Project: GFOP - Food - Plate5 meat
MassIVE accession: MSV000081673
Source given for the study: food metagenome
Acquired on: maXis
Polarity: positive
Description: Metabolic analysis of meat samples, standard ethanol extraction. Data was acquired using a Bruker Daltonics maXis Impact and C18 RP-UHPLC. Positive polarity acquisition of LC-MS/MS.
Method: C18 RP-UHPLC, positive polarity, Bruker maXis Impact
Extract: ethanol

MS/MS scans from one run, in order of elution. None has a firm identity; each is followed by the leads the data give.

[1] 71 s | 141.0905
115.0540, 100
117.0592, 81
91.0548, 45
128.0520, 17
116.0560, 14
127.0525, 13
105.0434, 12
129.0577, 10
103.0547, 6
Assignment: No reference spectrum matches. No formula scored well.

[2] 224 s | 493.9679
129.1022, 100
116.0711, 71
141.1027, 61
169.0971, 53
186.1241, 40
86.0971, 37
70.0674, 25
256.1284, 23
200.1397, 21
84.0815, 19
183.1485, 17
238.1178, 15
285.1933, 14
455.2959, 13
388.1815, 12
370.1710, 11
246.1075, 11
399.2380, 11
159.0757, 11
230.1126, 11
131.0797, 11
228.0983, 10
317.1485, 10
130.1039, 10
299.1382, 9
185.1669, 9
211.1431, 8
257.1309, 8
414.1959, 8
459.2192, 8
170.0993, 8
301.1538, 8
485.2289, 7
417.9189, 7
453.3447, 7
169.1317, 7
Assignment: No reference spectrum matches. No formula scored well. By mass alone: 141.1027 C7H13N2O+, 116.0711 C5H10NO2+, 86.0971 C5H12N+, 84.0815 C5H10N+. Commonly read as 86.0971 (leucine or isoleucine immonium), 84.0815 (lysine or pipecolate immonium), though other structures fit.

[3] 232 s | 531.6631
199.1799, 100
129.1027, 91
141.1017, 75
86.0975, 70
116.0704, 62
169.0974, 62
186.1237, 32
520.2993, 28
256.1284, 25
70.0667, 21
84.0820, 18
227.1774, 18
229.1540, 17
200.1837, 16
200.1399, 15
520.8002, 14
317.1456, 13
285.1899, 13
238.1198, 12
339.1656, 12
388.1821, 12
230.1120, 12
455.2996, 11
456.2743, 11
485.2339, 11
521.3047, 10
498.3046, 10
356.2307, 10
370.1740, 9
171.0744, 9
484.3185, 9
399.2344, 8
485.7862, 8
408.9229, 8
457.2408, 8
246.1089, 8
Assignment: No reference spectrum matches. No formula scored well. By mass alone: 129.1027 C6H13N2O+, 116.0704 C5H10NO2+.

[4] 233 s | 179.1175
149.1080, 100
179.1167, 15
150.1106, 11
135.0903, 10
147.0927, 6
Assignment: Ion formula probably C10H15N2O+. Confidence 0.76.
Peaks: 147.0927: C9H11N2+ loss of CH4O; 149.1080: C9H13N2+ loss of CH2O; 179.1167: C10H15N2O+ precursor

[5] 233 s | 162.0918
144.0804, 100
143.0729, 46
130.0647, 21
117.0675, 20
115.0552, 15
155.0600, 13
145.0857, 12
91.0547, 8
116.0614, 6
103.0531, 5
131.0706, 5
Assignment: [M+H]+ of C10H11NO, probably Indole-3-ethanol, OCCc1c[nH]c2ccccc12. Confidence 0.77.
Chance of each structure for C10H11NO [M+H]+: Indole-3-ethanol, OCCc1c[nH]c2ccccc12, p=0.77; not listed, p=0.23
Peaks: 91.0547: C7H7+ loss of C3H5NO; 115.0552: C9H7+ loss of CH5NO; 130.0647: C9H8N+ indolylmethyl (quinolinium); 143.0729: C10H9N+•; 144.0804: C10H10N+ loss of H2O

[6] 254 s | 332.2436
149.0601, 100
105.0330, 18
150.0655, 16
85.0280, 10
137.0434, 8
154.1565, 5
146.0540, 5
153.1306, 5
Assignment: Ion formula probably C17H34NO5+. This spectrum alone may not be enough to confirm it. Confidence 0.56.
Peaks: 85.0280: C4H5O2+; 105.0330: C7H5O+; 149.0601: C9H9O2+ loss of C8H25NO3

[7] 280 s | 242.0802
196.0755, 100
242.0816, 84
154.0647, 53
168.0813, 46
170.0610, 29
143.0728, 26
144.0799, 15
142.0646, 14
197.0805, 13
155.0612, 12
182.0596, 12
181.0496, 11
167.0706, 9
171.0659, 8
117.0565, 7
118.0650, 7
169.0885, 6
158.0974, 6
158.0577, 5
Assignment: Likely formula C14H11NO3 ([M+H]+, ion C14H12NO3+). Confidence 0.86.
Peaks: 118.0650: C8H8N+ loss of C6H4O3; 142.0646: C10H8N+ loss of C4H4O3; 143.0728: C10H9N+•; 154.0647: C11H8N+ loss of C3H4O3; 158.0974: C11H12N+ loss of C3O3; 168.0813: C12H10N+ loss of C2H2O3; 170.0610: C11H8NO+ loss of C3H4O2; 182.0596: C12H8NO+ loss of C2H4O2; 196.0755: C13H10NO+ loss of CH2O2; 242.0816: C14H12NO3+ precursor

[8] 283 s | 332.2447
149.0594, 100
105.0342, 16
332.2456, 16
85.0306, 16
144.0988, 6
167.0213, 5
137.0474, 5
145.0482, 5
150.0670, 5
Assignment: Ion formula probably C17H34NO5+. This scan alone may not settle the call. Confidence 0.86.
Peaks: 105.0342: C7H5O+; 149.0594: C9H9O2+ loss of C8H25NO3; 332.2456: C17H34NO5+ precursor

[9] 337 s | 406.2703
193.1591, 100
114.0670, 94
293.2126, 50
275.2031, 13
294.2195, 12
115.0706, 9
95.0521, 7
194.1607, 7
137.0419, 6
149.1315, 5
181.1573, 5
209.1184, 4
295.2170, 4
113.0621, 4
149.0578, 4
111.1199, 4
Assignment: Ion formula probably C22H36N3O4+. This ion alone may not settle the call. Confidence 0.55.
Peaks: 114.0670: C4H8N3O+; 193.1591: C13H21O+; 209.1184: C12H17O3+ loss of C10H19N3O; 293.2126: C18H29O3+ loss of C4H7N3O

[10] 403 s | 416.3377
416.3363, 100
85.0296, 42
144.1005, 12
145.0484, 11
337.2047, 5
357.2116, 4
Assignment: The ion is C23H46NO5+. This scan alone may not settle the call.

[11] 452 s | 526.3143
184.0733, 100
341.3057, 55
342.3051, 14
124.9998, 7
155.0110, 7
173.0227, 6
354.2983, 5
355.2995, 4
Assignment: A weak lead: LPS 18:0, C24H48NO9P, [M+H]+. Confidence 0.57.
Peaks: 124.9998: C2H6O4P+; 155.0110: C3H8O5P+; 184.0733: C5H15NO4P+; 341.3057: C21H41O3+ loss of C3H8NO6P

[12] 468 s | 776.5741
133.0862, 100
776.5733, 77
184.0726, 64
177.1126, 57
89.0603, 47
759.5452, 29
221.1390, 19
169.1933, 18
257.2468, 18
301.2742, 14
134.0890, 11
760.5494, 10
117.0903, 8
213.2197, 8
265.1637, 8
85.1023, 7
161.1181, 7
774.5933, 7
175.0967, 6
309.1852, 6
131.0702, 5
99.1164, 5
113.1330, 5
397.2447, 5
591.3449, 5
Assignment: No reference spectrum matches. No formula scored well. By mass alone: 161.1181 C8H17O3+, 133.0862 C6H13O3+, 113.1330 C8H17+, 99.1164 C7H15+, 89.0603 C4H9O2+. Commonly read as 133.0862 (polyethylene glycol unit), 89.0603 (polyethylene glycol unit), though other structures fit.

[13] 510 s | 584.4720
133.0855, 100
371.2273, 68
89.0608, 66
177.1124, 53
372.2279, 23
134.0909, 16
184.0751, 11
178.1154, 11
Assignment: Tentatively CCCCCCCCCCCCCCOCCOCCOCCOCCOCCOCCOCCOCCO or a related isomer (C30H62O9, [M+NH4]+). Confidence 0.58.
Chance of each structure for C30H62O9 [M+NH4]+: CCCCCCCCCCCCCCOCCOCCOCCOCCOCCOCCOCCOCCO, p=0.58; not listed, p=0.42
Peaks: 89.0608: C4H9O2+; 133.0855: C6H13O3+; 177.1124: C8H17O4+; 371.2273: C16H35O9+

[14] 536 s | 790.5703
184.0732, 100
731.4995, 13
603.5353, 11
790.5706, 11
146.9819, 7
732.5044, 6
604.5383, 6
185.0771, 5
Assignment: Ion formula probably C44H82NNaO7P+. Confidence 0.74.
Peaks: 146.9819: C2H5NaO4P+; 731.4995: C41H73NaO7P+ loss of C3H9N; 790.5706: C44H82NNaO7P+ precursor

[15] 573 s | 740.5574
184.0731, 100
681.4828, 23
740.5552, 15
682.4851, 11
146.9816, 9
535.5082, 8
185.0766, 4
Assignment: Ion formula probably C40H80NNaO7P+. Likely class: Glycerophospholipids. Confidence 0.82.
Peaks: 146.9816: C2H5NaO4P+; 681.4828: C37H71NaO7P+ loss of C3H9N; 740.5552: C40H80NNaO7P+ precursor

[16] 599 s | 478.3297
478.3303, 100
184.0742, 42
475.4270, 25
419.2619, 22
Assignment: The ion is C24H49NO6P+.
